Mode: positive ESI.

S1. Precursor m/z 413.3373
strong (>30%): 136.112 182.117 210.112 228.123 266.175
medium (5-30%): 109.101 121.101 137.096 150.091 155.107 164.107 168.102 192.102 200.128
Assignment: Best ion formula, uncertain: C23H45N2O4+. Elutes at 7.2 min.
Peak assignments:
  m/z 109.101 C8H13+
  m/z 121.101 C9H13+
  m/z 136.112 C9H14N+
  m/z 137.096 C9H13O+
  m/z 150.091 C9H12NO+
  m/z 155.107 C9H15O2+
  m/z 164.107 C10H14NO+
  m/z 168.102 C9H14NO2+
  m/z 182.117 C10H16NO2+
  m/z 192.102 C11H14NO2+
  m/z 200.128 C10H18NO3+
  m/z 210.112 C11H16NO3+
  m/z 228.123 C11H18NO4+

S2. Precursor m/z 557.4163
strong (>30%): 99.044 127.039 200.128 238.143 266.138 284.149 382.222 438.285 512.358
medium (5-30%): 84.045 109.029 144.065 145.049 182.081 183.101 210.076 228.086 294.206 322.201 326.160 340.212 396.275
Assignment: Mass differences fit C2H7N to 512.358. Fragments with one fitting formula: 144.065 C6H10NO3+, 84.045 C4H6NO+. Elutes at 7.1 min.

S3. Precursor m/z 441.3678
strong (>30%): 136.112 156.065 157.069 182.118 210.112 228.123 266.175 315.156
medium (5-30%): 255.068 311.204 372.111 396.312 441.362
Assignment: Mass differences fit C2H7N to 396.312. Fragments with one fitting formula: 136.112 C9H14N+. Elutes at 7.2 min.

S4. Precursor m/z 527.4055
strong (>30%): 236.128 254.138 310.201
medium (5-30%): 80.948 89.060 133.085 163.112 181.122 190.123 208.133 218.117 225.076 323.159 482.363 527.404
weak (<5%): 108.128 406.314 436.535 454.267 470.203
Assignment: Ranked ion formulas (unconfirmed): C29H55N2O6+ 0.24. Fragments with one fitting formula: 89.060 C4H9O2+. Elutes at 7.2 min.

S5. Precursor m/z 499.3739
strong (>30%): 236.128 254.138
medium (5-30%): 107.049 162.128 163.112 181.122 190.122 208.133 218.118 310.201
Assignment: Best ion formula, uncertain: C27H51N2O6+. Elutes at 7.2 min.
Peak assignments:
  m/z 107.049 C7H7O+
  m/z 162.128 C11H16N+
  m/z 163.112 C11H15O+
  m/z 181.122 C11H17O2+
  m/z 190.122 C12H16NO+
  m/z 208.133 C12H18NO2+
  m/z 218.118 C13H16NO2+
  m/z 236.128 C13H18NO3+
  m/z 254.138 C13H20NO4+
  m/z 310.201 C17H28NO4+

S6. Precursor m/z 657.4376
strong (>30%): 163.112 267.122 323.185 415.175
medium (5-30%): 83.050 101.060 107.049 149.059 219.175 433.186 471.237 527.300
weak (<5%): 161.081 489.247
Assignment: Likely CC(C)(C)c1cc(CCC(=O)OCC(CO)(CO)COC(=O)CCc2cc(C(C)(C)C)c(O)c(C(C)(C)C)c2)cc(C(C)(C)C)c1O (C39H60O8, [M+H]+). Class: Benzene and substituted derivatives. Elutes at 7.1 min.
Candidates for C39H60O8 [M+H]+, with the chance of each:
  0.71 CC(C)(C)c1cc(CCC(=O)OCC(CO)(CO)COC(=O)CCc2cc(C(C)(C)C)c(O)c(C(C)(C)C)c2)cc(C(C)(C)C)c1O
  0.29 other
Peak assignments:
  m/z 83.050 C5H7O+
  m/z 101.060 C5H9O2+
  m/z 107.049 C7H7O+ hydroxybenzyl
  m/z 149.059 C9H9O2+
  m/z 161.081 C7H13O4+
  m/z 163.112 C11H15O+
  m/z 219.175 C15H23O+
  m/z 267.122 C14H19O5+
  m/z 323.185 C18H27O5+
  m/z 415.175 C23H27O7+
  m/z 433.186 C23H29O8+
  m/z 471.237 C27H35O7+
  m/z 489.247 C27H37O8+
  m/z 527.300 C31H43O7+

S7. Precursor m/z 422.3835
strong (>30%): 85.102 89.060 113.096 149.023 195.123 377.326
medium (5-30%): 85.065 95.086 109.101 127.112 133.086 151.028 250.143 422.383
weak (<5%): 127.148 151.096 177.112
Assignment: Best ion formula, uncertain: C23H52NO5+. Elutes at 7.1 min.
Candidates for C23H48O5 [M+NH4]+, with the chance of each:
  0.27 2-[2-[2-(2-pentadecoxyethoxy)ethoxy]ethoxy]ethanol, CCCCCCCCCCCCCCCOCCOCCOCCOCCO
  0.73 other
Peak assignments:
  m/z 85.065 C5H9O+
  m/z 85.102 C6H13+
  m/z 95.086 C7H11+
  m/z 109.101 C8H13+
  m/z 113.096 C7H13O+
  m/z 127.112 C8H15O+
  m/z 127.148 C9H19+
  m/z 151.096 C6H15O4+
  m/z 195.123 C8H19O5+
  m/z 377.326 C21H45O5+ (C2H7N lost)
  m/z 422.383 precursor

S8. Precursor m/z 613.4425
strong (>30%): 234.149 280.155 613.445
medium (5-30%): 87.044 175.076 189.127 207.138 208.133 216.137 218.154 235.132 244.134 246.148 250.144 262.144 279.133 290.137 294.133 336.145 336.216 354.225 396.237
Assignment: Ranked ion formulas (unconfirmed): C33H61N2O8+ 0.12. Fragments with one fitting formula: 87.044 C4H7O2+. Elutes at 7.2 min.

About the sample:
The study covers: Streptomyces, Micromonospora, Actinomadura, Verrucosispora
Mass spectrometer: Q Exactive
Time: 7 days
Medium: medium A1
Strain: PTE-085
Method: Q Exactive, C18, positive mode
Extract: ethyl acetate
Material: bacterial culture crude extract
Dataset: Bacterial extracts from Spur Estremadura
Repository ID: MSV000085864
